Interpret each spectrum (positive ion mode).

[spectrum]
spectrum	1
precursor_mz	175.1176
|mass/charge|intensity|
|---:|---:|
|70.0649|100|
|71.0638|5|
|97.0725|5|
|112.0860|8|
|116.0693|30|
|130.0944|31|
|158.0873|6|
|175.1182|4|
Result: [M+H]+ of C6H14N4O2, probably Arginine, NC(N)=NCCCC(N)C(=O)O. Class: Carboxylic acids and derivatives. Elutes at 14 s.
Ranked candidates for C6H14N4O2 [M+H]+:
Arginine, NC(N)=NCCCC(N)C(=O)O (0.84)
not listed (0.16)
Annotated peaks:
m/z 70.0649 C4H8N+
m/z 112.0860 C5H10N3+ (loss of CH5NO2)
m/z 116.0693 C5H10NO2+ (*CCCC(N)C(=O)O)
m/z 175.1182 C6H15N4O2+ (precursor)

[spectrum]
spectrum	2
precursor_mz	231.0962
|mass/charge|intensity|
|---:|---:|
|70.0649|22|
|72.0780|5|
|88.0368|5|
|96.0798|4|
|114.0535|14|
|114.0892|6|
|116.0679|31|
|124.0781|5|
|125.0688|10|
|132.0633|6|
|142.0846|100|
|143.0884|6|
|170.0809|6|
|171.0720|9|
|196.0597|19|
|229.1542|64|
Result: [M+H]+ of C9H14N2O5; a weak lead is Aspartyl-proline, NC(CC(=O)O)C(=O)N1CCCC1C(=O)O or something close to it. Class: Carboxylic acids and derivatives. Elutes at 20 s.
Ranked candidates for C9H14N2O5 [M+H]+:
Aspartyl-proline, NC(CC(=O)O)C(=O)N1CCCC1C(=O)O (0.64)
not listed (0.36)
Annotated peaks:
m/z 70.0649 C4H8N+
m/z 96.0798 C6H10N+
m/z 114.0535 C5H8NO2+
m/z 114.0892 C6H12NO+
m/z 125.0688 C6H9N2O+
m/z 132.0633 C5H10NO3+ (loss of C4H5NO2)
m/z 142.0846 C7H12NO2+ (loss of C2H3NO3)
m/z 170.0809 C8H12NO3+ (loss of CH3NO2)
m/z 196.0597 C9H10NO4+ (loss of H2O + NH3)

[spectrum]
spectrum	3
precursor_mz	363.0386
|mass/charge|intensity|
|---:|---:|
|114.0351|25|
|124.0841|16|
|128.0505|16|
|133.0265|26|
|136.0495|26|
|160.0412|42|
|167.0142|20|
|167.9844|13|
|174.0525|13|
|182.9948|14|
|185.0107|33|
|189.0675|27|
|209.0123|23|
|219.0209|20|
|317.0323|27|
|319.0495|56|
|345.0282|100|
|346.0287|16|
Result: Precursor loses CH2O2 to 317.0323. Candidate ion formulas, none certain: C13H16ClN2O6S+ (score 0.13, explains 92%). Elutes at 25 s.

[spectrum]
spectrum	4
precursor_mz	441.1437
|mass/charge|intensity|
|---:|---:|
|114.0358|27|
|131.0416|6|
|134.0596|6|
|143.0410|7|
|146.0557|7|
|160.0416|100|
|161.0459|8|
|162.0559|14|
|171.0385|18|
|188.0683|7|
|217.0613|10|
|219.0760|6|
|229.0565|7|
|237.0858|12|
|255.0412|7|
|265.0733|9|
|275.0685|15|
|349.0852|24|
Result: Ion formula probably C18H25N4O7S+. Elutes at 52 s.
Ranked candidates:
CC1(C)SC(C(NC(=O)C(N)c2ccc(O)cc2)C(=O)NCC(=O)O)NC1C(=O)O as [M+H]+ (in silico) (0.06)
CC1(C)SC2C(NC(=O)C(NCC(=O)O)c3ccc(O)cc3)C(=O)N2C1C(=O)O as [M+NH4]+ (in silico) (0.05)
CC1(C)SC2C(NC(=O)C(NC(=O)CO)c3ccc(O)cc3)C(=O)N2C1C(=O)O as [M+NH4]+ (in silico) (0.03)
not listed (0.86)
Annotated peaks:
m/z 114.0358 C5H8NS+
m/z 134.0596 C8H8NO+
m/z 146.0557 C4H8N3O3+
m/z 160.0416 C6H10NO2S+
m/z 171.0385 C6H7N2O4+
m/z 188.0683 C11H10NO2+
m/z 219.0760 C11H11N2O3+
m/z 237.0858 C11H13N2O4+
m/z 255.0412 C10H11N2O4S+
m/z 275.0685 C10H15N2O5S+
m/z 349.0852 C15H15N3O7+•

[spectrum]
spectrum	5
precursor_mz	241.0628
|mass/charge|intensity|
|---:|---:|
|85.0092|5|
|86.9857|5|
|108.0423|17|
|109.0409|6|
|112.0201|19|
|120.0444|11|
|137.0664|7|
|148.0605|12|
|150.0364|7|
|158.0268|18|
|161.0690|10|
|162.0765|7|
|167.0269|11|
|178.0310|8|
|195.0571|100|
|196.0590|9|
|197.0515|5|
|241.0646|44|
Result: Precursor loses CH2O2 to 195.0571, C5H7NO3 to 112.0201. Candidate ion formulas, none certain: C10H13N2O3S+ (score 0.77, explains 75%). If right, neutral C10H12N2O3S, [M+H]+. Assuming C10H13N2O3S+: assigned ions: 195.0571 C9H11N2OS+, 178.0310 C9H8NOS+, 167.0269 C7H7N2OS+, 161.0690 C9H9N2O+, 158.0268 C6H8NO2S+, 150.0364 C8H8NS+, 120.0444 C7H6NO+, 112.0201 C5H6NS+, 109.0409 C2H9N2OS+, 108.0423 C6H6NO+, 85.0092 C4H5S+. Elutes at 143 s.

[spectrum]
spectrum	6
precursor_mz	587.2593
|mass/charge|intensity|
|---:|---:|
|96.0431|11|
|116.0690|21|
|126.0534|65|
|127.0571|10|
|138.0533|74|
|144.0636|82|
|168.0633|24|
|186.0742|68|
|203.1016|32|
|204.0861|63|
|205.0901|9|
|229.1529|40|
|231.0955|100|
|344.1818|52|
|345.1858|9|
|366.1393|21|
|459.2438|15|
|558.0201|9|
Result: Low-mass fragments fit 116.0690 C5H10NO2+. Elutes at 145 s.

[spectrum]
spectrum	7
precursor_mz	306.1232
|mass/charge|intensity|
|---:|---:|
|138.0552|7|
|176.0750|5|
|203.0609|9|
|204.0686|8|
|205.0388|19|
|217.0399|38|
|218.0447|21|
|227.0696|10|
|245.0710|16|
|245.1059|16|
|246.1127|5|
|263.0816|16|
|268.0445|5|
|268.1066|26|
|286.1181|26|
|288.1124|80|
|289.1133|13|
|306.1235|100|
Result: [M+H]+ of C15H16FN3O3, probably NCCNc1cc2c(cc1F)c(=O)c(C(=O)O)cn2C1CC1. Class: Quinolines and derivatives. Elutes at 161 s.
Ranked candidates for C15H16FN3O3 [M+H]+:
NCCNc1cc2c(cc1F)c(=O)c(C(=O)O)cn2C1CC1 (0.73)
not listed (0.27)
Annotated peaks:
m/z 138.0552 C4H9FNO3+
m/z 203.0609 C11H8FN2O+
m/z 205.0388 C10H6FN2O2+
m/z 217.0399 C11H6FN2O2+ (loss of C4H11NO)
m/z 227.0696 C14H11O3+ (loss of CH6FN3)
m/z 245.0710 C13H10FN2O2+ (loss of C2H7NO)
m/z 245.1059 C14H14FN2O+ (loss of CH3NO2)
m/z 263.0816 C13H12FN2O3+ (loss of C2H5N)
m/z 286.1181 C15H16N3O3+ (loss of HF)
m/z 288.1124 C15H15FN3O2+ (loss of H2O)
m/z 306.1235 C15H17FN3O3+ (precursor)

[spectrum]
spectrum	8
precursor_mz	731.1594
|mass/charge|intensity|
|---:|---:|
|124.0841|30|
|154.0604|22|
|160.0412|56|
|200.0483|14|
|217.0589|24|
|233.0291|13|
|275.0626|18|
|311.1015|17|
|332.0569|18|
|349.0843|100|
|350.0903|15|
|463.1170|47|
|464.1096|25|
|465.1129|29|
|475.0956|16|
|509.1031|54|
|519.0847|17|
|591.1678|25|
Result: Candidate ion formulas, none certain: C29H35N2O18S+ (score 0.22, explains 95%). Elutes at 163 s.

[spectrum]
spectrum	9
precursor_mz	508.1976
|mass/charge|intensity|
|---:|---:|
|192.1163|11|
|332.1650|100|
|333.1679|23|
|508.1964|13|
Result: Likely formula C25H30FNO9 ([M+H]+, ion C25H31FNO9+). Class: Organooxygen compounds. Elutes at 192 s.
Ranked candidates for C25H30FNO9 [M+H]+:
COc1cc(OCC2CNCCC2c2ccc(F)cc2)ccc1OC1OC(C(=O)O)C(O)C(O)C1O (0.15)
COc1cc(OC2OC(C(=O)O)C(O)C(O)C2O)ccc1OCC1CNCCC1c1ccc(F)cc1 (in silico) (0.05)
COc1ccc(OCC2CNCCC2c2ccc(F)cc2)cc1OC1OC(C(=O)O)C(O)C(O)C1O (in silico) (0.03)
not listed (0.77)
Annotated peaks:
m/z 192.1163 C12H15FN+
m/z 332.1650 C19H23FNO3+
m/z 508.1964 C25H31FNO9+ (precursor)

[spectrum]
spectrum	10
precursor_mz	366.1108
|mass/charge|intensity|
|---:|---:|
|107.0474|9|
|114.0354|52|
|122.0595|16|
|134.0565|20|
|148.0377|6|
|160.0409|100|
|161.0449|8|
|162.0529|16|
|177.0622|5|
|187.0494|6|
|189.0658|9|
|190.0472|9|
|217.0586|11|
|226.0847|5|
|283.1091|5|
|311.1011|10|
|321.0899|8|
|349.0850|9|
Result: Likely Amoxicillin, CC1(C)SC2C(NC(=O)C(N)c3ccc(O)cc3)C(=O)N2C1C(=O)O or a close isomer (C16H19N3O5S, [M+H]+). Elutes at 199 s.
Ranked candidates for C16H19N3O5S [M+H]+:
Amoxicillin, CC1(C)SC2C(NC(=O)C(N)c3ccc(O)cc3)C(=O)N2C1C(=O)O (0.38)
amoxicillin diketopiperazine, CC1(C)SC(C2NC(=O)C(c3ccc(O)cc3)NC2=O)NC1C(=O)O (0.06)
CC1(C)SC2(N)C(C(=O)C(N)c3ccc(O)cc3)C(=O)N2C1C(=O)O (0.06)
not listed (0.50)
Annotated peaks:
m/z 107.0474 C7H7O+
m/z 114.0354 C5H8NS+
m/z 122.0595 C7H8NO+
m/z 148.0377 C8H6NO2+
m/z 160.0409 C6H10NO2S+
m/z 162.0529 C9H8NO2+
m/z 187.0494 C10H7N2O2+
m/z 190.0472 C10H8NO3+
m/z 217.0586 C11H9N2O3+
m/z 283.1091 C13H19N2O3S+ (loss of C3HNO2)
m/z 311.1011 C14H19N2O4S+ (loss of C2HNO)
m/z 321.0899 C15H17N2O4S+ (loss of CH3NO)
m/z 349.0850 C16H17N2O5S+ (loss of NH3)

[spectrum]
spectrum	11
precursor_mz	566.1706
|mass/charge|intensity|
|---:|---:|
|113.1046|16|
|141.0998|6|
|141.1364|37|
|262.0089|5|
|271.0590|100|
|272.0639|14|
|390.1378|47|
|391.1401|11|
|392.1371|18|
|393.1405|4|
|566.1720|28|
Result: Precursor loses C6H8O6 to 390.1378. Low-mass fragments fit 141.1364 C8H17N2+. Elutes at 209 s.

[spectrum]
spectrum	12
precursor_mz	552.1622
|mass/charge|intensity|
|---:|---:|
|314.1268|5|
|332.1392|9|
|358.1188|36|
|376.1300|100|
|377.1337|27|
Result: Ion formula probably C24H27FN3O11+. Elutes at 220 s.
Annotated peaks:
m/z 314.1268 C17H17FN3O2+

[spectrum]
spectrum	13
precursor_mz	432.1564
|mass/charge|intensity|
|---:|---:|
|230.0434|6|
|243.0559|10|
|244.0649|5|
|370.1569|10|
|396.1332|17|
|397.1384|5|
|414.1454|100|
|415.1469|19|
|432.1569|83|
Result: Precursor loses 2 H2O to 396.1332. Candidate ion formulas, none certain: C19H27N3NaO5S+ (score 0.11, explains 100%). Elutes at 242 s.

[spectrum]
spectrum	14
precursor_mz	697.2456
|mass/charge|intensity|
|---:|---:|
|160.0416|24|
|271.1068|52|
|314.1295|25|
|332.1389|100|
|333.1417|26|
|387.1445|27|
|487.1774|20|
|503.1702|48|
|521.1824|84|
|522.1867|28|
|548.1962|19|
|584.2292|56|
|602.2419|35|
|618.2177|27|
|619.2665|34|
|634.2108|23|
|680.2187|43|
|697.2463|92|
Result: Candidate ion formulas, none certain: C32H45N2O11S2+ (score 0.24, explains 100%). Elutes at 248 s.

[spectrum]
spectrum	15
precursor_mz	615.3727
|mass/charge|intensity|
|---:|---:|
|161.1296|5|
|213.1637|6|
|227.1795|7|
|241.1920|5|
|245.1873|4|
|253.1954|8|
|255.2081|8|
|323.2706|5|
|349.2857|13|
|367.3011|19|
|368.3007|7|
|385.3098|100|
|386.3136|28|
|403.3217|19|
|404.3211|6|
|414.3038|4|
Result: Ion formula C32H55O11+; adduct and structure open. A better scan would help confirm this. Elutes at 283 s.

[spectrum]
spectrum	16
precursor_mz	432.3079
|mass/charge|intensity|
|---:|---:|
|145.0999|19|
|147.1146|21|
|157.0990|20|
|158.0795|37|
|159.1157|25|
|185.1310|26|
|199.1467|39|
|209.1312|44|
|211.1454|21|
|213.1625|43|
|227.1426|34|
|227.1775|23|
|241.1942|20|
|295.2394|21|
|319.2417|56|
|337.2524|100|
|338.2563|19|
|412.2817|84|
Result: Ion formula C26H42NO4+; adduct and structure open. Class: Steroids and steroid derivatives. Elutes at 285 s.
Annotated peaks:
m/z 145.0999 C11H13+
m/z 147.1146 C11H15+
m/z 157.0990 C12H13+
m/z 158.0795 C7H12NO3+
m/z 159.1157 C12H15+
m/z 185.1310 C14H17+
m/z 199.1467 C15H19+
m/z 209.1312 C16H17+
m/z 211.1454 C16H19+
m/z 213.1625 C16H21+
m/z 227.1426 C16H19O+
m/z 227.1775 C17H23+
m/z 241.1942 C18H25+
m/z 295.2394 C22H31+
m/z 319.2417 C24H31+

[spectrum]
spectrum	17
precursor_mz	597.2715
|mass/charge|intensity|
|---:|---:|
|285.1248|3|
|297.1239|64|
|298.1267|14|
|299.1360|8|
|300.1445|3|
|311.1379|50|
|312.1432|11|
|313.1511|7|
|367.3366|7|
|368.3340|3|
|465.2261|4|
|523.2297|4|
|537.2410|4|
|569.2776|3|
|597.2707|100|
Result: Likely formula C34H36N4O6 ([M+H]+, ion C34H37N4O6+). Class: Tetrapyrroles and derivatives. Elutes at 349 s.
Ranked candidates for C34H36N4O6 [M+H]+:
C=CC1=C(C)C(C=c2[nH]c(=Cc3[nH]c(C=C4NC(=O)C(C)=C4C=C)c(C)c3CCC(=O)O)c(CCC(=O)OC)c2C)=NC1=O (in silico) (0.05)
C=CC1=C(C)C(C=c2[nH]c(=Cc3[nH]c(C=C4NC(=O)C(C)=C4C=C)c(C)c3CCC(=O)OC)c(CCC(=O)O)c2C)=NC1=O (in silico) (0.05)
not listed (0.90)
Annotated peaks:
m/z 285.1248 C21H17O+
m/z 297.1239 C22H17O+
m/z 299.1360 C17H19N2O3+
m/z 311.1379 C18H19N2O3+
m/z 313.1511 C18H21N2O3+
m/z 465.2261 C29H29N4O2+
m/z 523.2297 C31H31N4O4+ (loss of C3H6O2)
m/z 537.2410 C32H33N4O4+ (loss of C2H4O2)
m/z 597.2707 C34H37N4O6+ (precursor)

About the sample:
Sample origin: Homo sapiens
MS platform: impact
Study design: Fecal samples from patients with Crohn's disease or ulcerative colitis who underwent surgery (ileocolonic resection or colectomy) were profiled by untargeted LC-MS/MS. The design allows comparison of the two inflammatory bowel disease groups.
This injection: material: feces; treatment: surgery (ileocolonic resection or colectomy); clinical group: Crohn's disease
Data set: SEED Grants - IBD Fecal
Repository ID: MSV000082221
